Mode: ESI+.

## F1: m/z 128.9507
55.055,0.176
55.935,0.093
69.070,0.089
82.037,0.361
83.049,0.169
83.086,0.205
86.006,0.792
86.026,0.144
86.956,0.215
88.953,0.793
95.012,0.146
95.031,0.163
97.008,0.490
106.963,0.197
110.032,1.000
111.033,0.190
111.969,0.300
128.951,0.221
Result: Best ion formula, uncertain: C2H3Cl2O2+. This spectrum alone may not be enough to confirm it. Some main peaks are unassigned, so the spectrum may be mixed. RT = 1.7 min

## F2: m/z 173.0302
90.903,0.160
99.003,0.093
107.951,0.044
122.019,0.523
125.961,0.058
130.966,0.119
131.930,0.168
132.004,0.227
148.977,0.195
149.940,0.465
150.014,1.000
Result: Likely inorganic or metal-containing ion. A better scan would help confirm this. Confidence 0.78. RT = 2.3 min

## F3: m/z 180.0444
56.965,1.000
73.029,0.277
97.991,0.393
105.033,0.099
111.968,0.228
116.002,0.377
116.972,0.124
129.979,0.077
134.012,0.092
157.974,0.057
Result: Likely calcium adduct ion: CaC6H10N3O+. Confidence 0.52. RT = 2.8 min

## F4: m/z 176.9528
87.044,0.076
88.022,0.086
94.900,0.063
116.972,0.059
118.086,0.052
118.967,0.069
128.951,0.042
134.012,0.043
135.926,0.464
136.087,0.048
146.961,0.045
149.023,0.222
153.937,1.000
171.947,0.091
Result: Likely inorganic or metal-containing ion. Confidence 0.80. RT = 4.5 min

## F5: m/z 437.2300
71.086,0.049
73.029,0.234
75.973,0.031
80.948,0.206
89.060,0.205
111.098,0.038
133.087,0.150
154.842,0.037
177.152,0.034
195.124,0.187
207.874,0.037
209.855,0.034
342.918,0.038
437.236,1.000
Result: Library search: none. No formula scored well. Fragments with one fitting formula: 133.087 C6H13O3+, 89.060 C4H9O2+, 73.029 C3H5O2+, 71.086 C5H11+. Often a marker: 133.087 (polyethylene glycol unit), 89.060 (polyethylene glycol unit); isomers are possible. RT = 5.8 min

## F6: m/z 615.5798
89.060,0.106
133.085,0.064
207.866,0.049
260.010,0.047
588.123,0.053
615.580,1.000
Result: Tentatively CCCCCCCCCCCCCCCCCC(=O)NCCNC(=O)CCCCCCCCCCCCCCCCC or a related isomer (C38H76N2O2, [M+Na]+). Another ion of the same compound would help confirm this. Confidence 0.70. RT = 6.2 min

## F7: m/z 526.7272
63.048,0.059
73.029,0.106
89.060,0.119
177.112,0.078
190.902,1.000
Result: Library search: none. No formula scored well. Fragments with one fitting formula: 89.060 C4H9O2+, 73.029 C3H5O2+. RT = 6.8 min

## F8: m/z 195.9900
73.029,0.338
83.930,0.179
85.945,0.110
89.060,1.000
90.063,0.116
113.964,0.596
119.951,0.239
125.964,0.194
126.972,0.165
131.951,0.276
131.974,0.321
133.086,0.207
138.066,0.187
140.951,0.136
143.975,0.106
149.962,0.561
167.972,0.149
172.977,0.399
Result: Likely inorganic or metal-containing ion. Confidence 0.80. RT = 8.7 min

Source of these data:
Acquired on: Q Exactive
Sample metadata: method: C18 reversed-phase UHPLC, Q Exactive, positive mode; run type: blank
Data set: EMP 500 Metabolomics
Keywords: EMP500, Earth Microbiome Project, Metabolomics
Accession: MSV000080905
